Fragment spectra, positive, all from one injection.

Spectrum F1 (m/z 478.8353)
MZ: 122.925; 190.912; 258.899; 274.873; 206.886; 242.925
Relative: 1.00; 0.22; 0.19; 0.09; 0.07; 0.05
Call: Likely inorganic or metal-containing ion. tR 1.8 min.

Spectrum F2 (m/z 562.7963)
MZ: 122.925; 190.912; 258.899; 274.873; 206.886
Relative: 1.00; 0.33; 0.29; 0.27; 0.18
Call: Likely inorganic or metal-containing ion. tR 1.8 min.

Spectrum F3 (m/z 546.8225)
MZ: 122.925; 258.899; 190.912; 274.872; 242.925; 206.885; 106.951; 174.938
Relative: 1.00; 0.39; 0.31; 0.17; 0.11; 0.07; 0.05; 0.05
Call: Likely inorganic or metal-containing ion. tR 1.8 min.

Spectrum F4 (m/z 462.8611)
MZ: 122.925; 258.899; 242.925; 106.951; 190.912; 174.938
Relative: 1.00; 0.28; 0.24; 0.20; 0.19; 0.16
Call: Likely inorganic or metal-containing ion. tR 1.8 min.

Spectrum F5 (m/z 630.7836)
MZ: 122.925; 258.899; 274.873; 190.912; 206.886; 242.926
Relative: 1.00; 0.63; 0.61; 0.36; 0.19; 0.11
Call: Likely inorganic or metal-containing ion. tR 1.8 min.

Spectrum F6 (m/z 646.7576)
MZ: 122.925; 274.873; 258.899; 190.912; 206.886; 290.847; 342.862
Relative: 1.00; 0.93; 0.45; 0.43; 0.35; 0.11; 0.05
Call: Likely inorganic or metal-containing ion. tR 1.8 min.

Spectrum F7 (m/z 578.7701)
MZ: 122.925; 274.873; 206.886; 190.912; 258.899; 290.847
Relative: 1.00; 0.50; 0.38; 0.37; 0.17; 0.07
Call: Likely inorganic or metal-containing ion. tR 1.8 min.

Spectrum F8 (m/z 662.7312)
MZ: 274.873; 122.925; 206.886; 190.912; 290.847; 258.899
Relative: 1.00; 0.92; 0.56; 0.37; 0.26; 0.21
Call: Likely inorganic or metal-containing ion. tR 1.8 min.

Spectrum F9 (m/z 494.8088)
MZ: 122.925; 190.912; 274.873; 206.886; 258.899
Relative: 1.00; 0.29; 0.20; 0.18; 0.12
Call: Likely inorganic or metal-containing ion. tR 1.8 min.

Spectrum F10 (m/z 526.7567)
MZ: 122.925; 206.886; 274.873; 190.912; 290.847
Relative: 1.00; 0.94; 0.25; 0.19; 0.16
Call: Likely inorganic or metal-containing ion. tR 1.8 min.

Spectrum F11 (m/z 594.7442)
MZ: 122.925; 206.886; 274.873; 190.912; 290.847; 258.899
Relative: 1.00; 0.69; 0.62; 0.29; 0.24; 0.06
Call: Likely inorganic or metal-containing ion. tR 1.8 min.

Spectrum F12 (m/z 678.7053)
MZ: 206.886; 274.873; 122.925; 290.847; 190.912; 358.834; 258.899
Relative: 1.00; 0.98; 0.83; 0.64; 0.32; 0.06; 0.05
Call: Likely inorganic or metal-containing ion. tR 1.8 min.

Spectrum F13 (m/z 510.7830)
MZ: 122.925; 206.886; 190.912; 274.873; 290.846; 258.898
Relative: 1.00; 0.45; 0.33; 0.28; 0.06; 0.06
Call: Likely inorganic or metal-containing ion. tR 1.8 min.

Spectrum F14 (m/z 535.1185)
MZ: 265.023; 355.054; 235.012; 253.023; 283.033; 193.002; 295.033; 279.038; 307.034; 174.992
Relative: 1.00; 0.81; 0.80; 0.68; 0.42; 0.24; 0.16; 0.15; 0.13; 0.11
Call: Mass differences fit C6H12O6 to 355.054. Formula: undetermined. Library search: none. tR 1.9 min.

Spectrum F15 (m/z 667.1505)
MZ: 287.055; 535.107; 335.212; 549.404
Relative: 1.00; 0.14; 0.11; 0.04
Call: Best ion formula, uncertain: C29H31O18+. tR 2.1 min.
Peaks:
535.107 C24H23O14+
287.055 C15H11O6+
Possible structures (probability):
Cyanidin 3-(6''-malonylsambubioside), O=C(O)CC(=O)OCC1OC(Oc2cc3c(O)cc(O)cc3[o+]c2-c2ccc(O)c(O)c2)C(OC2OCC(O)C(O)C2O)C(O)C1O as [M]+ 0.16
Luteolin 7-O-(2-apiosyl-6-malonyl)-glucoside, O=C(O)CC(=O)OCC1OC(Oc2cc(O)c3c(=O)cc(-c4ccc(O)c(O)c4)oc3c2)C(OC2OCC(O)(CO)C2O)C(O)C1O as [M+H]+ 0.08
COC(=O)C1OC(OC2C(Oc3cc(O)c4c(=O)cc(-c5ccc(O)c(O)c5)oc4c3)OC(C(=O)OC)C(O)C2O)C(O)C(O)C1O as [M+H]+ 0.04
not listed 0.72

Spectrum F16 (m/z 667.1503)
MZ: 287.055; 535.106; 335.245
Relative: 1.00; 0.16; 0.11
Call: Best ion formula, uncertain: C29H31O18+. tR 3.4 min.
Peaks:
535.106 C24H23O14+
287.055 C15H11O6+
Possible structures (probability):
Cyanidin 3-(6''-malonylsambubioside), O=C(O)CC(=O)OCC1OC(Oc2cc3c(O)cc(O)cc3[o+]c2-c2ccc(O)c(O)c2)C(OC2OCC(O)C(O)C2O)C(O)C1O as [M]+ 0.16
Luteolin 7-O-(2-apiosyl-6-malonyl)-glucoside, O=C(O)CC(=O)OCC1OC(Oc2cc(O)c3c(=O)cc(-c4ccc(O)c(O)c4)oc3c2)C(OC2OCC(O)(CO)C2O)C(O)C1O as [M+H]+ 0.12
not listed 0.72

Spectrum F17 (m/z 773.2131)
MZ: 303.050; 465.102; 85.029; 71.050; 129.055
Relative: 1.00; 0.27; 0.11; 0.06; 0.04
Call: C33H41O21+; most likely C33H40O21 as [M+H]+. No structure assigned. Class: Flavonoids. tR 3.4 min.
Peaks:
465.102 C21H21O12+
303.050 C15H11O7+
129.055 C6H9O3+
85.029 C4H5O2+
71.050 C4H7O+
Possible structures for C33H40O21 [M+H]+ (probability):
CC1OC(OC2C(Oc3c(-c4ccc(O)c(O)c4)oc4cc(OC5OC(CO)C(O)C(O)C5O)cc(O)c4c3=O)OC(CO)C(O)C2O)C(O)C(O)C1O 0.08
CC1OC(OCC2OC(Oc3c(-c4ccc(O)cc4)oc4cc(O)c(OC5OC(CO)C(O)C(O)C5O)c(O)c4c3=O)C(O)C(O)C2O)C(O)C(O)C1O 0.04
CC1OC(OCC2OC(Oc3cc(O)c4c(=O)c(OC5OC(CO)C(O)C(O)C5O)c(-c5ccc(O)c(O)c5)oc4c3)C(O)C(O)C2O)C(O)C(O)C1O 0.03
not listed 0.85

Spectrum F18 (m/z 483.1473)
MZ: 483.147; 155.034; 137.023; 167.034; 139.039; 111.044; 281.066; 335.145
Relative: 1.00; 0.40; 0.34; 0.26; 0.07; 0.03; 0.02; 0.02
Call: C20H28NaO12+; most likely C20H28O12 as [M+Na]+. No structure assigned. Another ion of the same compound would help confirm this. tR 3.8 min.
Peaks:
483.147 C20H28NaO12+ precursor
281.066 C13H13O7+
167.034 C8H7O4+
155.034 C7H7O4+
139.039 C7H7O3+
137.023 C7H5O3+
111.044 C6H7O2+

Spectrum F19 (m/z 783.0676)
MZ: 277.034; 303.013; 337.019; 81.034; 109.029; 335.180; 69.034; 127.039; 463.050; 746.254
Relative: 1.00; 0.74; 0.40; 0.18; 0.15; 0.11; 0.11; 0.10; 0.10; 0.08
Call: C34H23O22+; most likely C34H22O22 as [M+H]+. No structure assigned. Class: Tannins. tR 3.9 min.
Peaks:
463.050 C20H15O13+
337.019 C14H9O10+
277.034 C13H9O7+
127.039 C6H7O3+
109.029 C6H5O2+
81.034 C5H5O+
69.034 C4H5O+

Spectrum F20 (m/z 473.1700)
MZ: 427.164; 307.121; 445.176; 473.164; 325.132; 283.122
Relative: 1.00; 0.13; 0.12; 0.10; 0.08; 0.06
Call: Mass differences fit CO to 445.176, CH2O2 to 427.164. Ranked ion formulas (unconfirmed): C27H25N2O6+, score 0.77. Top candidate: [M+H]+ of C27H24N2O6. If C27H25N2O6+: fragments: 445.176 C26H25N2O5+, 427.164 C26H23N2O4+, 283.122 C20H15N2+. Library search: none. tR 3.9 min.

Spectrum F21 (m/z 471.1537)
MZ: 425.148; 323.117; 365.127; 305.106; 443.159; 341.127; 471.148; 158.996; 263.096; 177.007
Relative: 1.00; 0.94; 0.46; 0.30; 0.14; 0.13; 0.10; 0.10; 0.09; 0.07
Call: Mass differences fit CO to 443.159, CH2O2 to 425.148. Ranked ion formulas (unconfirmed): C18H31O12S+, score 0.30; C19H27N4O8S+, score 0.11. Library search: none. tR 3.9 min.

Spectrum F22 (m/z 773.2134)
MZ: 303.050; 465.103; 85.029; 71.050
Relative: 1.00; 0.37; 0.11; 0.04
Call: C33H41O21+; most likely C33H40O21 as [M+H]+. No structure assigned. Class: Flavonoids. tR 4.0 min.
Peaks:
465.103 C21H21O12+
303.050 C15H11O7+
85.029 C4H5O2+
71.050 C4H7O+
Possible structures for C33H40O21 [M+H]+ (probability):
CC1OC(OC2C(Oc3c(-c4ccc(O)c(O)c4)oc4cc(OC5OC(CO)C(O)C(O)C5O)cc(O)c4c3=O)OC(CO)C(O)C2O)C(O)C(O)C1O 0.08
CC1OC(OCC2OC(Oc3c(-c4ccc(O)cc4)oc4cc(O)c(OC5OC(CO)C(O)C(O)C5O)c(O)c4c3=O)C(O)C(O)C2O)C(O)C(O)C1O 0.04
CC1OC(OCC2OC(Oc3cc(O)c4c(=O)c(OC5OC(CO)C(O)C(O)C5O)c(-c5ccc(O)c(O)c5)oc4c3)C(O)C(O)C2O)C(O)C(O)C1O 0.03
not listed 0.85

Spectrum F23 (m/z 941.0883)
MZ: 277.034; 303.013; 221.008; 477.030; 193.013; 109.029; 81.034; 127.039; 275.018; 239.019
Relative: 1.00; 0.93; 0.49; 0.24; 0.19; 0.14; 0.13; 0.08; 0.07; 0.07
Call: Best ion formula, uncertain: C40H29O27+. Class: Tannins. tR 4.0 min.
Peaks:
477.030 C20H13O14+
277.034 C13H9O7+
275.018 C13H7O7+
239.019 C10H7O7+
193.013 C9H5O5+
127.039 C6H7O3+
109.029 C6H5O2+
81.034 C5H5O+

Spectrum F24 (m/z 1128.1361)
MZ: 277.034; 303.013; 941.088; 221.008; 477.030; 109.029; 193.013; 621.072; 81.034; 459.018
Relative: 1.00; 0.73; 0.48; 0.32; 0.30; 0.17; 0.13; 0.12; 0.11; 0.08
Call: Low-mass fragments fit 109.029 C6H5O2+, 81.034 C5H5O+. Formula: undetermined. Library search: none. tR 4.0 min.

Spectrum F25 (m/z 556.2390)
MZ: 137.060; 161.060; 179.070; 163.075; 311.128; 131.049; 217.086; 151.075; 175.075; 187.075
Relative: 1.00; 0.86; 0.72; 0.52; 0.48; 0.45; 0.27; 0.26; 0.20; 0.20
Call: [M+NH4]+ of C26H34O12; a weak lead is COc1cc(C(OC2OC(CO)C(O)C(O)C2O)C(CO)Oc2ccc(C=CCO)cc2OC)ccc1O or something close to it. tR 4.0 min.
Peaks:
217.086 C13H13O3+
187.075 C12H11O2+
179.070 C10H11O3+
175.075 C11H11O2+
163.075 C10H11O2+
161.060 C10H9O2+
151.075 C9H11O2+
137.060 C8H9O2+
131.049 C9H7O+
Possible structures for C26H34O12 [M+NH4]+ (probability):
Citrusin A, COc1cc(C=CCO)ccc1OC(CO)C(O)c1ccc(OC2OC(CO)C(O)C(O)C2O)c(OC)c1 0.30
COc1ccc(C(OC2OC(CO)C(O)C(O)C2O)C(CO)Oc2ccc(C=CCO)cc2OC)cc1O 0.13
COc1cc(C(OC2OC(CO)C(O)C(O)C2O)C(CO)Oc2ccc(C=CCO)cc2OC)ccc1O 0.11
COc1cc(C(O)C(CO)Oc2ccc(C=CCOC3OC(CO)C(O)C(O)C3O)cc2OC)ccc1O 0.07
COc1cc(C(O)C(COC2OC(CO)C(O)C(O)C2O)Oc2ccc(C=CCO)cc2OC)ccc1O 0.07
not listed 0.32

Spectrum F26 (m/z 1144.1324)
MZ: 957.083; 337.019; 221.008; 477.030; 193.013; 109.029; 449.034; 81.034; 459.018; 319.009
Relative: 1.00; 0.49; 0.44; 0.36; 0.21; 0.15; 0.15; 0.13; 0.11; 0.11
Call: Low-mass fragments fit 109.029 C6H5O2+, 81.034 C5H5O+. Formula: undetermined. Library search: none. tR 4.1 min.

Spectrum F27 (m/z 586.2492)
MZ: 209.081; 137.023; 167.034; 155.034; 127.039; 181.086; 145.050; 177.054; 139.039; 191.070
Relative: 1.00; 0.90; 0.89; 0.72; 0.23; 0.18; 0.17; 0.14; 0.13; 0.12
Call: Best ion formula, uncertain: C27H40NO13+. tR 4.1 min.
Peaks:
209.081 C11H13O4+
191.070 C11H11O3+
181.086 C10H13O3+
177.054 C10H9O3+
167.034 C8H7O4+
155.034 C7H7O4+
145.050 C6H9O4+
139.039 C7H7O3+
137.023 C7H5O3+
127.039 C6H7O3+
Possible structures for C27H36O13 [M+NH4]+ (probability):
Citrusin B, COc1cc(C(O)C(CO)Oc2c(OC)cc(C=CCO)cc2OC)ccc1OC1OC(CO)C(O)C(O)C1O 0.21
Guaiacylglycerol beta-sinapyl ether 7-O-glucoside, COc1cc(C(OC2OC(CO)C(O)C(O)C2O)C(CO)Oc2c(OC)cc(C=CCO)cc2OC)ccc1O 0.14
COc1cc(C(O)C(COC2OC(CO)C(O)C(O)C2O)Oc2c(OC)cc(CC=CO)cc2OC)ccc1O 0.09
COc1cc(C(OC2OC(CO)C(O)C(O)C2O)C(CO)Oc2c(OC)cc(CC=CO)cc2OC)ccc1O 0.04
not listed 0.52

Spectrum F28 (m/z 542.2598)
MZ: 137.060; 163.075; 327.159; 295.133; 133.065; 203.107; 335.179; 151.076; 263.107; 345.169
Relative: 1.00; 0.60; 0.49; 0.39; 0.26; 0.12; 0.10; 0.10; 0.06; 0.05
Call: [M+NH4]+ of C26H36O11; a weak lead is Secoisolariciresinol monoglucoside, COc1cc(CC(CO)C(COC2OC(CO)C(O)C(O)C2O)Cc2ccc(O)c(OC)c2)ccc1O or something close to it. Class: Lignan glycosides. tR 4.2 min.
Peaks:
345.169 C20H25O5+
295.133 C19H19O3+
263.107 C18H15O2+
203.107 C13H15O2+
163.075 C10H11O2+
151.076 C9H11O2+
137.060 C8H9O2+
133.065 C9H9O+
Possible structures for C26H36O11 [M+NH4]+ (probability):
Secoisolariciresinol monoglucoside, COc1cc(CC(CO)C(COC2OC(CO)C(O)C(O)C2O)Cc2ccc(O)c(OC)c2)ccc1O 0.52
COc1cc(CC(CO)C(CO)Cc2ccc(OC3OC(CO)C(O)C(O)C3O)c(OC)c2)ccc1O 0.10
not listed 0.38

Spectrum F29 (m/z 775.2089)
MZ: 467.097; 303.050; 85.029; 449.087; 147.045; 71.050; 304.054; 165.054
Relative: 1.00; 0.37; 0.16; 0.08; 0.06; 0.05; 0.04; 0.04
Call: C36H39O19+; most likely C36H38O19 as [M+H]+. No structure assigned. tR 4.2 min.
Peaks:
467.097 C24H19O10+
449.087 C24H17O9+
303.050 C15H11O7+
165.054 C9H9O3+
147.045 C9H7O2+
85.029 C4H5O2+
71.050 C4H7O+

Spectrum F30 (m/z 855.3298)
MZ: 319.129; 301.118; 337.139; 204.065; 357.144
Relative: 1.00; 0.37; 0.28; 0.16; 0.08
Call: Best ion formula, uncertain: C41H51N4O16+. tR 4.2 min.
Peaks:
357.144 C19H21N2O5+
337.139 C16H21N2O6+
319.129 C16H19N2O5+
301.118 C16H17N2O4+
204.065 C11H10NO3+

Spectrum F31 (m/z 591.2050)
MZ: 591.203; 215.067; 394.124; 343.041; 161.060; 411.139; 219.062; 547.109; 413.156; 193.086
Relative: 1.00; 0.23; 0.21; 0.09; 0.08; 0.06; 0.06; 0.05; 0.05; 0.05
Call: [M+Na]+ of C27H36O13; a weak lead is COc1cc(C(O)C(CO)Oc2c(OC)cc(C=CCOC3OC(CO)C(O)C(O)C3O)cc2OC)ccc1O or something close to it. tR 4.3 min.
Peaks:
591.203 C27H36NaO13+ precursor
413.156 C21H26NaO7+
343.041 C15H12NaO8+
215.067 C11H12NaO3+
193.086 C11H13O3+
161.060 C10H9O2+
Possible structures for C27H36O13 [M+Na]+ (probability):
COc1cc(C(O)C(CO)Oc2c(OC)cc(C=CCOC3OC(CO)C(O)C(O)C3O)cc2OC)ccc1O 0.32
not listed 0.68

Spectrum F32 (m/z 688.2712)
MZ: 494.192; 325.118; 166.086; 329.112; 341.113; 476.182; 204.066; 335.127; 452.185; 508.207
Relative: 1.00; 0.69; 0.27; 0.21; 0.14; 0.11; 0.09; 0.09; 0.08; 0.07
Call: C33H42N3O13+; most likely C33H41N3O13 as [M+H]+. No structure assigned. tR 4.3 min.
Peaks:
508.207 C27H30N3O7+
494.192 C26H28N3O7+
476.182 C26H26N3O6+
341.113 C18H17N2O5+
329.112 C17H17N2O5+
325.118 C18H17N2O4+
204.066 C11H10NO3+
166.086 C9H12NO2+

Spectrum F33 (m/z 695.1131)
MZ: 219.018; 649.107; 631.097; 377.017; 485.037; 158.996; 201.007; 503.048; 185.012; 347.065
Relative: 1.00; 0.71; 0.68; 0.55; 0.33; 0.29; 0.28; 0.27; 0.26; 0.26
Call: Mass differences fit CH2O2 to 649.107, CH2O2 + H2O to 631.097. Formula: undetermined. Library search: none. tR 4.4 min.

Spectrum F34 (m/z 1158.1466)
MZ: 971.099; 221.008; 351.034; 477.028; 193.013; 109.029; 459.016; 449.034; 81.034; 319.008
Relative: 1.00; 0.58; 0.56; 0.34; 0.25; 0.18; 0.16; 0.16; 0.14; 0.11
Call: Low-mass fragments fit 109.029 C6H5O2+, 81.034 C5H5O+. Formula: undetermined. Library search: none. tR 4.4 min.

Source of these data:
Source: Ricinus communis
MS platform: Orbitrap Fusion
This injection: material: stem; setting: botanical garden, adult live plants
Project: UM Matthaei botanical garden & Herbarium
